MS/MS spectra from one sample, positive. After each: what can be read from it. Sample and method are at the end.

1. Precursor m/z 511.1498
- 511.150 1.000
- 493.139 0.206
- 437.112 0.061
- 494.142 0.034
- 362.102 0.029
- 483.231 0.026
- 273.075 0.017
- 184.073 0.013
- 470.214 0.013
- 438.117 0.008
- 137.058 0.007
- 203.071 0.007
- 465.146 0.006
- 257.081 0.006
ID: Neutral losses: H2O to 493.139. Formula candidates: C29H23N2O7+ 0.88. If right, neutral C29H22N2O7, [M+H]+. Assuming C29H23N2O7+: peaks explained: 493.139 C29H21N2O6+, 437.112 C26H17N2O5+, 362.102 C21H16NO5+, 273.075 C15H13O5+. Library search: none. RT 232 s.

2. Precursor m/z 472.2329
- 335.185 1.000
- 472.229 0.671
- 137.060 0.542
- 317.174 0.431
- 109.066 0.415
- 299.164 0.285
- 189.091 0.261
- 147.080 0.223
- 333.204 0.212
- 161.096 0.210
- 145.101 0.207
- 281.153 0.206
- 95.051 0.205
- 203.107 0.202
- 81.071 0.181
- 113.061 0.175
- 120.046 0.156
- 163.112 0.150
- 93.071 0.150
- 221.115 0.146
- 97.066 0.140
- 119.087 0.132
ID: Low-mass fragments fit 163.112 C11H15O+, 145.101 C11H13+, 137.060 C8H9O2+. Formula: undetermined. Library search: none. RT 235 s.

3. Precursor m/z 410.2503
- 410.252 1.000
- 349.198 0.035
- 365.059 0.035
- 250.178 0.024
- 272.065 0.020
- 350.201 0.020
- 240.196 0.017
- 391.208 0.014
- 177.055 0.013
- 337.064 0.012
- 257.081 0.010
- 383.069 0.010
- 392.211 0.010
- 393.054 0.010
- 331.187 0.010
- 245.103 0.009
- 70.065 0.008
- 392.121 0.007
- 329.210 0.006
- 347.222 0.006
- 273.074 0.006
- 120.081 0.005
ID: Best ion formula, uncertain: C20H37NNaO6+. A better scan would help confirm this. RT 236 s.

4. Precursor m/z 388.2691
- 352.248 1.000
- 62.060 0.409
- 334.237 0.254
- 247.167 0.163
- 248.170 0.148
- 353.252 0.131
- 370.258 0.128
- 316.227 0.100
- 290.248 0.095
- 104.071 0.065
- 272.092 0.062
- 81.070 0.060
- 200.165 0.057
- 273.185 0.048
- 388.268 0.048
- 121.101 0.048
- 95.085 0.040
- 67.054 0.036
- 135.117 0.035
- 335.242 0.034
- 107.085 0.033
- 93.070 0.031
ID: Likely formula C20H37NO6 ([M+H]+, ion C20H38NO6+). RT 237 s.
Peak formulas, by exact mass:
  388.268 = C20H38NO6+ precursor
  370.258 = C20H36NO5+ (loss of H2O)
  352.248 = C20H34NO4+ (loss of 2 H2O)
  334.237 = C20H32NO3+ (loss of 3 H2O)
  316.227 = C20H30NO2+ (loss of H8O4)
  290.248 = C19H32NO+ (loss of CH6O5)
  273.185 = C18H25O2+
  200.165 = C11H22NO2+
  104.071 = C4H10NO2+
  81.070 = C6H9+
  62.060 = C2H8NO+

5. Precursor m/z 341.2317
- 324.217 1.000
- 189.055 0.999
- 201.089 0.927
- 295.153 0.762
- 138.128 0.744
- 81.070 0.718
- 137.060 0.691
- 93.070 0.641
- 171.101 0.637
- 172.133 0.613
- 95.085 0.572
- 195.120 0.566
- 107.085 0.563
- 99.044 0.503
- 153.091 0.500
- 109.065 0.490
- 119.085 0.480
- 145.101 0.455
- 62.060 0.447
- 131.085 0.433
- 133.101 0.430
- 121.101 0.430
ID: Best ion formula, uncertain: C19H33O5+. RT 237 s.
Peak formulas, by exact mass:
  171.101 = C9H15O3+
  153.091 = C9H13O2+
  145.101 = C11H13+
  137.060 = C8H9O2+
  133.101 = C10H13+
  131.085 = C10H11+
  119.085 = C9H11+
  109.065 = C7H9O+
  107.085 = C8H11+
  99.044 = C5H7O2+
  95.085 = C7H11+
  93.070 = C7H9+
  81.070 = C6H9+

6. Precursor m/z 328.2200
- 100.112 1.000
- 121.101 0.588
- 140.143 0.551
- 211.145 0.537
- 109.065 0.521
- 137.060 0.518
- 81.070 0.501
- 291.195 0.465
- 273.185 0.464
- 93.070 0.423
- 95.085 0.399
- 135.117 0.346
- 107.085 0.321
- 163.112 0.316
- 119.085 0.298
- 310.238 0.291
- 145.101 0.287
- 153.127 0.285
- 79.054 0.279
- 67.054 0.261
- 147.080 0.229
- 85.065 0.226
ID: Best ion formula, uncertain: C18H31O5+. The selected precursor is its M+1 isotope peak. RT 241 s.

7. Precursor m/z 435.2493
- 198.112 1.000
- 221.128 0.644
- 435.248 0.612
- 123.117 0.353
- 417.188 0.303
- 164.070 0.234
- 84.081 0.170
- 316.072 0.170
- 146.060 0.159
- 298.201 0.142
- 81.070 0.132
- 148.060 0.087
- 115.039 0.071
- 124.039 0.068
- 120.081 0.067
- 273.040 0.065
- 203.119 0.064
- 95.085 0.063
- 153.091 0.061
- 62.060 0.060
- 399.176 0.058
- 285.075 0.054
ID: Likely formula C23H34N2O6 ([M+H]+, ion C23H35N2O6+). A better scan would help confirm this. RT 241 s.
Peak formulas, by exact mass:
  435.248 = C23H35N2O6+ precursor
  298.201 = C16H28NO4+
  221.128 = C12H17N2O2+
  203.119 = C12H15N2O+
  198.112 = C10H16NO3+
  164.070 = C9H10NO2+
  153.091 = C9H13O2+
  148.060 = C5H10NO4+
  146.060 = C9H8NO+
  124.039 = C6H6NO2+
  123.117 = C9H15+
  120.081 = C8H10N+
  115.039 = C5H7O3+
  95.085 = C7H11+
  84.081 = C5H10N+
  81.070 = C6H9+
  62.060 = C2H8NO+

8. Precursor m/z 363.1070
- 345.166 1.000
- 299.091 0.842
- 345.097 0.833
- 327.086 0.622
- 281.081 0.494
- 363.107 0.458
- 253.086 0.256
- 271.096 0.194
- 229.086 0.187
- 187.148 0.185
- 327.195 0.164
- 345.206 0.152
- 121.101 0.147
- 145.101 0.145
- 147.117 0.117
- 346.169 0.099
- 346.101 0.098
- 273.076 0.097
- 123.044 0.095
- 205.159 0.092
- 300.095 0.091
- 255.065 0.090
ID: Likely formula C18H18O8 ([M+H]+, ion C18H19O8+). RT 251 s.
Peak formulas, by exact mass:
  363.107 = C18H19O8+ precursor
  345.097 = C18H17O7+ (loss of H2O)
  327.086 = C18H15O6+ (loss of 2 H2O)
  299.091 = C17H15O5+ (loss of CH2O2 + H2O)
  281.081 = C17H13O4+ (loss of CH6O4)
  273.076 = C15H13O5+ (loss of C3H6O3)
  271.096 = C16H15O4+ (loss of C2H4O4)
  255.065 = C15H11O4+
  253.086 = C16H13O3+
  229.086 = C14H13O3+
  147.117 = C11H15+
  145.101 = C11H13+
  123.044 = C7H7O2+

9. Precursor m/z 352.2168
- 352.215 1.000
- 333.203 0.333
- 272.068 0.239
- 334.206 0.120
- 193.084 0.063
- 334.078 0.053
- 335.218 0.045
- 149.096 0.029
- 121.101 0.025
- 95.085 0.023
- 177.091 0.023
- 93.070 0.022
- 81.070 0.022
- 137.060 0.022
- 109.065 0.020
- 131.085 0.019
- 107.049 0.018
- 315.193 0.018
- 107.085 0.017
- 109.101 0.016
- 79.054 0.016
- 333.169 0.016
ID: Best ion formula, uncertain: C18H32NaO5+. The selected precursor is its M+1 isotope peak. RT 253 s.

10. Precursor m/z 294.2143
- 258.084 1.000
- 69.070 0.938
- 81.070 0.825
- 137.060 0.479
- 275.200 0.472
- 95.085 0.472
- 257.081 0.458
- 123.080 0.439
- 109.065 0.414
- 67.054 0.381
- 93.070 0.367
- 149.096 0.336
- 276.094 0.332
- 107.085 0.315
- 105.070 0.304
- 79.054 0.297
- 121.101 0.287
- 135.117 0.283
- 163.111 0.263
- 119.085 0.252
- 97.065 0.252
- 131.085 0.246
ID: Ion formula C18H29O3+; adduct and structure open. The selected precursor is its M+1 isotope peak. RT 255 s.

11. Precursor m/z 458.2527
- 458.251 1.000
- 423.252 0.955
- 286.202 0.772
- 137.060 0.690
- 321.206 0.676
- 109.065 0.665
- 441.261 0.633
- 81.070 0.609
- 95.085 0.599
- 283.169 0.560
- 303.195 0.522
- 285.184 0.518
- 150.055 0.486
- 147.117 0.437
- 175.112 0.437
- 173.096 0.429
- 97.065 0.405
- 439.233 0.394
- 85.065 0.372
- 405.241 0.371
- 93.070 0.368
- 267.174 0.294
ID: Best ion formula, uncertain: C26H36NO6+. RT 260 s.
Peak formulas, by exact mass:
  458.251 = C26H36NO6+ precursor
  321.206 = C19H29O4+
  303.195 = C19H27O3+
  286.202 = C15H28NO4+
  285.184 = C19H25O2+
  283.169 = C19H23O2+
  267.174 = C19H23O+
  175.112 = C12H15O+
  173.096 = C12H13O+
  150.055 = C8H8NO2+
  147.117 = C11H15+
  137.060 = C8H9O2+
  109.065 = C7H9O+
  97.065 = C6H9O+
  95.085 = C7H11+
  93.070 = C7H9+
  85.065 = C5H9O+
  81.070 = C6H9+

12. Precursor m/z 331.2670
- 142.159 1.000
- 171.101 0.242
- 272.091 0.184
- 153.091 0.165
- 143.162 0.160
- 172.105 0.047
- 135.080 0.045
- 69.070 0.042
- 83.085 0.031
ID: Best ion formula, uncertain: C18H36NO4+. The selected precursor is its M+1 isotope peak. RT 261 s.

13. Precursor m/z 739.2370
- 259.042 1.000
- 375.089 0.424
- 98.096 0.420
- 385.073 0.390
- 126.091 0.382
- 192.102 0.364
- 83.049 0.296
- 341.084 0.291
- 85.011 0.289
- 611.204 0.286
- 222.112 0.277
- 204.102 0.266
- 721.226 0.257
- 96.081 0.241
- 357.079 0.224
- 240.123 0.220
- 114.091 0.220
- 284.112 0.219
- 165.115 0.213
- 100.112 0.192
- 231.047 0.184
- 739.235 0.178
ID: Neutral losses: H2O to 721.226. Low-mass fragments fit 126.091 C7H12NO+, 114.091 C6H12NO+, 100.112 C6H14N+, 98.096 C6H12N+, 96.081 C6H10N+, 83.049 C5H7O+. Formula candidates: C33H43N2O15S+ 0.11. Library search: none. RT 262 s.

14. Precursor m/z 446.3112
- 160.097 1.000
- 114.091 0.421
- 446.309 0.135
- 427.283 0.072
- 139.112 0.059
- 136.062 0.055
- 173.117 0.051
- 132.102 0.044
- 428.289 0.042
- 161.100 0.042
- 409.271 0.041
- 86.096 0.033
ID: Low-mass fragments fit 173.117 C9H17O3+, 160.097 C7H14NO3+, 139.112 C9H15O+, 136.062 C5H6N5+, 114.091 C6H12NO+. Formula candidates: C23H44NO7+ 0.34. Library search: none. RT 264 s.

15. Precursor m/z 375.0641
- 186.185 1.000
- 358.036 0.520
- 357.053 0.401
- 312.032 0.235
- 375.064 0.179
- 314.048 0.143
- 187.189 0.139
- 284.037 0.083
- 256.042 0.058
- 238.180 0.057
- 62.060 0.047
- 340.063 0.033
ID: Likely formula C17H14N2O6S ([M+H]+, ion C17H15N2O6S+). RT 265 s.

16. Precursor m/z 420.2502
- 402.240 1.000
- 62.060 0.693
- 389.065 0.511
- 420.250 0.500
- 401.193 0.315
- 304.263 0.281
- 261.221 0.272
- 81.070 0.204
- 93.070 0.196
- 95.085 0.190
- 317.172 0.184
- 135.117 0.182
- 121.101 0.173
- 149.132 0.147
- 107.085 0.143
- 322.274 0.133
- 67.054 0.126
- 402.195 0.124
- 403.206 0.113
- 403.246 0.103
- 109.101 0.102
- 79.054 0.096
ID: Neutral losses: H2O to 402.240, H3PO4 to 322.274. Low-mass fragments fit 149.132 C11H17+, 135.117 C10H15+, 109.101 C8H13+, 107.085 C8H11+, 95.085 C7H11+, 93.070 C7H9+, 81.070 C6H9+, 79.054 C6H7+, 67.054 C5H7+, 62.060 C2H8NO+. Formula: undetermined. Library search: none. RT 267 s.

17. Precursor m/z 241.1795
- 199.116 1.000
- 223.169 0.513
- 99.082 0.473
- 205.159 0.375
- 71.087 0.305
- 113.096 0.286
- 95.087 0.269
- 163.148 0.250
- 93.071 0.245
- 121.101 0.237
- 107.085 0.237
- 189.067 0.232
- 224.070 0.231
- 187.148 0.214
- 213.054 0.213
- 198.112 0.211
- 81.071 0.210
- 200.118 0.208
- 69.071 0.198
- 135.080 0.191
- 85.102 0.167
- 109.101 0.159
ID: Ion formula C14H25O3+; adduct and structure open. This ion alone may not settle the call. RT 273 s.

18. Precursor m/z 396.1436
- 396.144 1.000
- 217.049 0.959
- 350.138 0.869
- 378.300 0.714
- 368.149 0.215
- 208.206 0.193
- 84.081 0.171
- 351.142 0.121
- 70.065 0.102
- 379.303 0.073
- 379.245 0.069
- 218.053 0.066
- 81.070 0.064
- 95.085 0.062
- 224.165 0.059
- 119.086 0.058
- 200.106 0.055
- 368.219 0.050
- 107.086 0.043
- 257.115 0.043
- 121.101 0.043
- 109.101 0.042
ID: Best ion formula, uncertain: C22H22NO6+. RT 274 s.
Peak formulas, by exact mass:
  396.144 = C22H22NO6+ precursor
  368.149 = C21H22NO5+ (loss of CO)
  350.138 = C21H20NO4+ (loss of CH2O2)
  217.049 = C12H9O4+
  200.106 = C13H14NO+
  119.086 = C9H11+
  109.101 = C8H13+
  107.086 = C8H11+
  95.085 = C7H11+
  84.081 = C5H10N+
  81.070 = C6H9+
  70.065 = C4H8N+

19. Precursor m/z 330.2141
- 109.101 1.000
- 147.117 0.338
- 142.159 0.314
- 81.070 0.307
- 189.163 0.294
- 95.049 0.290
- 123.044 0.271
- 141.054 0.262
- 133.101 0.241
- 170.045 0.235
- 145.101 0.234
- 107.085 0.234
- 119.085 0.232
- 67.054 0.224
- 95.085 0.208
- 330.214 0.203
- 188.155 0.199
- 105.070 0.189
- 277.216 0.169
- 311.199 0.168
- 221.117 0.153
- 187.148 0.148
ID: Low-mass fragments fit 147.117 C11H15+, 145.101 C11H13+, 142.159 C9H20N+, 133.101 C10H13+, 123.044 C7H7O2+, 119.085 C9H11+, 109.101 C8H13+, 107.085 C8H11+, 105.070 C8H9+, 95.085 C7H11+, 95.049 C6H7O+, 81.070 C6H9+, 67.054 C5H7+. Formula: undetermined. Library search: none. RT 275 s.

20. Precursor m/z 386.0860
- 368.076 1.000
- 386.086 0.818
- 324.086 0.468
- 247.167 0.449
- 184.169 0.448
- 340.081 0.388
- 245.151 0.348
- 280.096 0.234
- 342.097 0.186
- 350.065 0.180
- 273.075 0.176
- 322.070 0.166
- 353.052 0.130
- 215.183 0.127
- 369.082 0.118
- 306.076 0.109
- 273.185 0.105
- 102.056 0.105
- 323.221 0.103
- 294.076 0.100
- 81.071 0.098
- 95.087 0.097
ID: Likely formula C19H15NO8 ([M+H]+, ion C19H16NO8+). RT 280 s.
Peak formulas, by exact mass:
  386.086 = C19H16NO8+ precursor
  368.076 = C19H14NO7+ (loss of H2O)
  353.052 = C18H11NO7+•
  350.065 = C19H12NO6+ (loss of 2 H2O)
  342.097 = C18H16NO6+ (loss of CO2)
  340.081 = C18H14NO6+ (loss of CH2O2)
  324.086 = C18H14NO5+ (loss of CH2O3)
  322.070 = C18H12NO5+ (loss of CH2O2 + H2O)
  306.076 = C18H12NO4+ (loss of CH4O4)
  294.076 = C17H12NO4+ (loss of C2H4O4)
  280.096 = C17H14NO3+
  273.075 = C15H13O5+

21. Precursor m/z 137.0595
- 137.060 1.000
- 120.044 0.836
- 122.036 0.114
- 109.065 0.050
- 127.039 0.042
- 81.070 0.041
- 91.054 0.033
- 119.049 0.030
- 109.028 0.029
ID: Ion formula C8H9O2+; adduct and structure open. RT 281 s.

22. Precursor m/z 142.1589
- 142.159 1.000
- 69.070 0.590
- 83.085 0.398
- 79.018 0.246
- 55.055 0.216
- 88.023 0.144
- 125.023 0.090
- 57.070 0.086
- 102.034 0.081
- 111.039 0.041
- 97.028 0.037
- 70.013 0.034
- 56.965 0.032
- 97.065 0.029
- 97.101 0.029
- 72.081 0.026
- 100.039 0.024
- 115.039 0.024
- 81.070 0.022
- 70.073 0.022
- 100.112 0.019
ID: Best ion formula, uncertain: C9H20N+. The call may need more than this one scan. RT 283 s.
Peak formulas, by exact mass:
  142.159 = C9H20N+ precursor
  97.101 = C7H13+ (loss of C2H7N)
  83.085 = C6H11+ (loss of C3H9N)
  72.081 = C4H10N+ (loss of C5H10)
  69.070 = C5H9+ (loss of C4H11N)
  57.070 = C4H9+ (loss of C5H11N)
  55.055 = C4H7+ (loss of C5H13N)

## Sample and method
Organism: Alternaria
Mass spectrometer: Q Exactive
Preparation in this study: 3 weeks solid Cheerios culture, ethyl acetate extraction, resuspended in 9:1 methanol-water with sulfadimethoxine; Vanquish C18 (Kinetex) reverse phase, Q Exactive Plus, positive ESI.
Extract: ethyl acetate
Time: 3 weeks
Method: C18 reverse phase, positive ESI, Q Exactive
Material: fungal culture extract
Dataset: Chemical and Genetic Fungal Diversity
